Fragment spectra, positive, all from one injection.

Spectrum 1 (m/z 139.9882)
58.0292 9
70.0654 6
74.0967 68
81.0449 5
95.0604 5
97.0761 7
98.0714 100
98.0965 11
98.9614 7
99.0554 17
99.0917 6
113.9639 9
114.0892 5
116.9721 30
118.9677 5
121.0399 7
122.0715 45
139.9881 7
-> Unassigned. Observed at 417 s.

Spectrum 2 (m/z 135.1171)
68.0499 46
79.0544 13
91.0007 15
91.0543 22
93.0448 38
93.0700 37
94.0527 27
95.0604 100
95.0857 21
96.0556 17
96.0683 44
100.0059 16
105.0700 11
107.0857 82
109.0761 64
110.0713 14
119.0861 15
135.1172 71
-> The ion is C10H15+. A better scan would help confirm this. Observed at 407 s.

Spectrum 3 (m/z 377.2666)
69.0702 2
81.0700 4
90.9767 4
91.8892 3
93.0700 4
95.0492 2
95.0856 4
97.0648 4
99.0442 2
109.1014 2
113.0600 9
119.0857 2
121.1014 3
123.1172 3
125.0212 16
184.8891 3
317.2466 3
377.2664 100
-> Likely formula C21H38O4 ([M+Na]+, ion C21H38NaO4+). A better scan would help confirm this. Confidence 0.86. Observed at 408 s.
Ranked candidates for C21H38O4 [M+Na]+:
Persenone B, CCCCCCCCCCCCCC=CC(=O)CC(O)COC(C)=O, p=35%
none of these, p=65%
Assigned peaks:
69.0702 C5H9+
81.0700 C6H9+
93.0700 C7H9+
95.0492 C6H7O+
95.0856 C7H11+
97.0648 C6H9O+
99.0442 C5H7O2+
109.1014 C8H13+
113.0600 C6H9O2+
119.0857 C9H11+
121.1014 C9H13+
123.1172 C9H15+
125.0212 C4H6NaO3+
317.2466 C19H34NaO2+ (loss of C2H4O2)
377.2664 C21H38NaO4+ (precursor)

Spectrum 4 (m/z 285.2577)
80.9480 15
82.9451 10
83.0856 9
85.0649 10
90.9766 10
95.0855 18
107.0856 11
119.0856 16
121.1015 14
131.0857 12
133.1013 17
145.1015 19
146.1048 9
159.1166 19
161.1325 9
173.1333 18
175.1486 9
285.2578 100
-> Best ion formula, uncertain: C21H33+. Confidence 0.85. Observed at 405 s.
Assigned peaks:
83.0856 C6H11+
95.0855 C7H11+
107.0856 C8H11+
119.0856 C9H11+
121.1015 C9H13+
131.0857 C10H11+
133.1013 C10H13+
145.1015 C11H13+
159.1166 C12H15+
161.1325 C12H17+
173.1333 C13H17+
175.1486 C13H19+
285.2578 C21H33+ (precursor)

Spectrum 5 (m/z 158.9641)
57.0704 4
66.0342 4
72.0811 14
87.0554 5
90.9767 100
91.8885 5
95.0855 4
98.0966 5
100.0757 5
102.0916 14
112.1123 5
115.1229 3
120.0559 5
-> Unassigned. Observed at 406 s.

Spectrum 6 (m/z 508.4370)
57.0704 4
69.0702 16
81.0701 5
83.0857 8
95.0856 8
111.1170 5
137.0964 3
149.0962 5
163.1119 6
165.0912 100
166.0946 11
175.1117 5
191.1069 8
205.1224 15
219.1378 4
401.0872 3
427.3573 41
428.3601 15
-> Likely formula C31H54O4 ([M+NH4]+, ion C31H58NO4+). Likely class: Prenol lipids. Confidence 0.84. Observed at 408 s.
Assigned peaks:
69.0702 C5H9+
81.0701 C6H9+
83.0857 C6H11+
95.0856 C7H11+
111.1170 C8H15+
149.0962 C10H13O+
163.1119 C11H15O+
165.0912 C10H13O2+
175.1117 C12H15O+
191.1069 C12H15O2+
205.1224 C13H17O2+
219.1378 C14H19O2+
427.3573 C29H47O2+ (loss of C2H11NO2)

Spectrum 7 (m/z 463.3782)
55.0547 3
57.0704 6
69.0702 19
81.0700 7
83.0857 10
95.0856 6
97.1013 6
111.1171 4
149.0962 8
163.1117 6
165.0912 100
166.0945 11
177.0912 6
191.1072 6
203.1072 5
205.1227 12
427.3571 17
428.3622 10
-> [M+H]+ of C29H50O4; a weak lead is Cc1c(C)c2c(c(C)c1O)CCC(C)(CCCC(C)CCCC(C)(O)CCCC(C)(C)O)O2 or something close to it. Likely class: Prenol lipids. Confidence 0.51. Observed at 409 s.
Ranked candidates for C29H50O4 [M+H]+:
Cc1c(C)c2c(c(C)c1O)CCC(C)(CCCC(C)CCCC(C)(O)CCCC(C)(C)O)O2, p=15%
Cc1c(C)c2c(c(C)c1O)CCC(C)(CCCC(C)CC(O)CC(C)CCCC(C)(C)O)O2, p=5%
none of these, p=80%
Assigned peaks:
57.0704 C4H9+
69.0702 C5H9+
81.0700 C6H9+
83.0857 C6H11+
95.0856 C7H11+
97.1013 C7H13+
149.0962 C10H13O+
163.1117 C11H15O+
165.0912 C10H13O2+
177.0912 C11H13O2+
191.1072 C12H15O2+
203.1072 C13H15O2+
205.1227 C13H17O2+
427.3571 C29H47O2+ (loss of 2 H2O)

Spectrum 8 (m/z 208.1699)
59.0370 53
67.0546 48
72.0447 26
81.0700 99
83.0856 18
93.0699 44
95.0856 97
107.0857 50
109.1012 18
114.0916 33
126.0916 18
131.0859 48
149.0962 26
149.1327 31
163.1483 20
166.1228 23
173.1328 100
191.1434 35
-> Tentatively the lipid FA 13:3 amide (C13H21NO, [M+H]+). Confidence 0.55. Observed at 412 s.
Assigned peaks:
67.0546 C5H7+
72.0447 C3H6NO+
81.0700 C6H9+
83.0856 C6H11+
93.0699 C7H9+
95.0856 C7H11+
107.0857 C8H11+
109.1012 C8H13+ (loss of C5H9NO)
114.0916 C6H12NO+ (loss of C7H10)
126.0916 C7H12NO+ (loss of C6H10)
131.0859 C10H11+ (loss of C3H11NO)
149.0962 C10H13O+ (loss of C3H9N)
149.1327 C11H17+ (loss of C2H5NO)
163.1483 C12H19+ (loss of CH3NO)
166.1228 C10H16NO+ (loss of C3H6)
173.1328 C13H17+ (loss of H2O + NH3)
191.1434 C13H19O+ (loss of NH3)

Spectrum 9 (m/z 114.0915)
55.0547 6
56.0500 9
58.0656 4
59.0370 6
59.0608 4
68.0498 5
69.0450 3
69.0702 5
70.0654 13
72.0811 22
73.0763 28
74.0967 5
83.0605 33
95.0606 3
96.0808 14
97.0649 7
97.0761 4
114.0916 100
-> The ion is C6H12NO+. Possibly formed in the source. Confidence 0.96. Observed at 410 s.
Assigned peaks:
55.0547 C4H7+ (loss of C2H5NO)
56.0500 C3H6N+ (loss of C3H6O)
58.0656 C3H8N+ (loss of C3H4O)
68.0498 C4H6N+ (loss of C2H6O)
69.0702 C5H9+ (loss of CH3NO)
70.0654 C4H8N+ (loss of C2H4O)
72.0811 C4H10N+ (loss of C2H2O)
96.0808 C6H10N+ (loss of H2O)
97.0649 C6H9O+ (loss of NH3)
114.0916 C6H12NO+ (precursor)

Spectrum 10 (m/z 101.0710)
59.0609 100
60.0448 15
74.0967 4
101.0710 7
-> Likely formula C4H8N2O ([M+H]+, ion C4H9N2O+). Confidence 0.78. Observed at 412 s.
Ranked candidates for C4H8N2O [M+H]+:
N-(1-aminoethenyl)acetamide, C=C(N)NC(C)=O, p=19%
N-(methyliminomethyl)acetamide, CN=CNC(C)=O, p=7%
none of these, p=74%
Assigned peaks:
59.0609 C2H7N2+ (loss of C2H2O)
60.0448 C2H6NO+ (loss of C2H3N)
101.0710 C4H9N2O+ (precursor)

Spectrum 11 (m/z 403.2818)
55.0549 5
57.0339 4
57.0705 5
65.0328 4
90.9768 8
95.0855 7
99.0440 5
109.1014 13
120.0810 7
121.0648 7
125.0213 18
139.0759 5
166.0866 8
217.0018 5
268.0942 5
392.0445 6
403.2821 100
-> Fragments with one fitting formula: 166.0866 C9H12NO2+, 139.0759 C8H11O2+, 121.0648 C8H9O+, 120.0810 C8H10N+, 109.1014 C8H13+, 99.0440 C5H7O2+, 95.0855 C7H11+, 57.0705 C4H9+, 57.0339 C3H5O+. Commonly read as 120.0810 (phenylalanine immonium), though other structures fit. Observed at 416 s.

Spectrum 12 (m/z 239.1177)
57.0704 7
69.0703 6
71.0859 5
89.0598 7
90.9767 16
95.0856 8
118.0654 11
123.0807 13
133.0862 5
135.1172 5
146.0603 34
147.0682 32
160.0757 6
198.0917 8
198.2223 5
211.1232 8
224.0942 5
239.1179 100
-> Likely formula C15H14N2O ([M+H]+, ion C15H15N2O+). A better scan would help confirm this. Confidence 0.84. Observed at 417 s.
Ranked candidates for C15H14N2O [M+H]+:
1-methyl-3-(pyridin-4-ylmethyl)-3H-indol-2-one, CN1C(=O)C(Cc2ccncc2)c2ccccc21, p=9%
1-methyl-3-(pyridin-3-ylmethyl)-3H-indol-2-one, CN1C(=O)C(Cc2cccnc2)c2ccccc21, p=3%
none of these, p=88%
Assigned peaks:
57.0704 C4H9+
69.0703 C5H9+
95.0856 C7H11+
118.0654 C8H8N+
123.0807 C8H11O+
146.0603 C9H8NO+ (loss of C6H7N)
147.0682 C9H9NO+•
160.0757 C10H10NO+ (loss of C5H5N)
198.0917 C13H12NO+ (loss of C2H3N)
211.1232 C14H15N2+ (loss of CO)
224.0942 C14H12N2O+•
239.1179 C15H15N2O+ (precursor)

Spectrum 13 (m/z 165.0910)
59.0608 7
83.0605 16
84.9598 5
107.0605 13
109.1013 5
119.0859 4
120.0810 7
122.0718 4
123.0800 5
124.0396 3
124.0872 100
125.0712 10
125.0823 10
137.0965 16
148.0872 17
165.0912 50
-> Likely formula C10H12O2 ([M+H]+, ion C10H13O2+). Observed at 409 s.

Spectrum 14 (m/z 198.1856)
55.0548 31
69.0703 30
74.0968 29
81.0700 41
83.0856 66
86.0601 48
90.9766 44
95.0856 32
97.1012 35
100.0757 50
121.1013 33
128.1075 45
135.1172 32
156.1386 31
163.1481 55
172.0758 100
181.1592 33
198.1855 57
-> Likely formula C12H23NO ([M+H]+, ion C12H24NO+). Confidence 0.86. Observed at 413 s.
Assigned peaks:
55.0548 C4H7+
69.0703 C5H9+
74.0968 C4H12N+
81.0700 C6H9+
83.0856 C6H11+
86.0601 C4H8NO+
95.0856 C7H11+
97.1012 C7H13+
100.0757 C5H10NO+ (loss of C7H14)
121.1013 C9H13+ (loss of C3H11NO)
128.1075 C7H14NO+ (loss of C5H10)
135.1172 C10H15+ (loss of C2H9NO)
156.1386 C9H18NO+ (loss of C3H6)
163.1481 C12H19+ (loss of H2O + NH3)
181.1592 C12H21O+ (loss of NH3)
198.1855 C12H24NO+ (precursor)

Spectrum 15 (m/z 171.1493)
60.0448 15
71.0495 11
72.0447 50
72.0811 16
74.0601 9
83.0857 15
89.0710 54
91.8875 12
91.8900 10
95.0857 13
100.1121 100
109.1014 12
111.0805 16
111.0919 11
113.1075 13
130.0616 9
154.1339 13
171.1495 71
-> Likely formula C9H18N2O ([M+H]+, ion C9H19N2O+). Confidence 0.86. Observed at 409 s.
Ranked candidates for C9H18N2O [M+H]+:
3-amino-N-cyclohexylpropanamide, NCCC(=O)NC1CCCCC1, p=4%
1-Cyclohexyl-3-ethylurea, CCNC(=O)NC1CCCCC1, p=4%
2-amino-N-cyclohexylpropanamide, CC(N)C(=O)NC1CCCCC1, p=3%
none of these, p=89%
Assigned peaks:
60.0448 C2H6NO+
71.0495 C4H7O+
72.0447 C3H6NO+ (loss of C6H13N)
72.0811 C4H10N+ (loss of C5H9NO)
74.0601 C3H8NO+ (loss of C6H11N)
83.0857 C6H11+ (loss of C3H8N2O)
89.0710 C3H9N2O+ (loss of C6H10)
95.0857 C7H11+ (loss of C2H8N2O)
100.1121 C6H14N+ (loss of C3H5NO)
109.1014 C8H13+ (loss of CH6N2O)
111.0805 C7H11O+ (loss of C2H8N2)
111.0919 C6H11N2+ (loss of C3H8O)
113.1075 C6H13N2+ (loss of C3H6O)
171.1495 C9H19N2O+ (precursor)

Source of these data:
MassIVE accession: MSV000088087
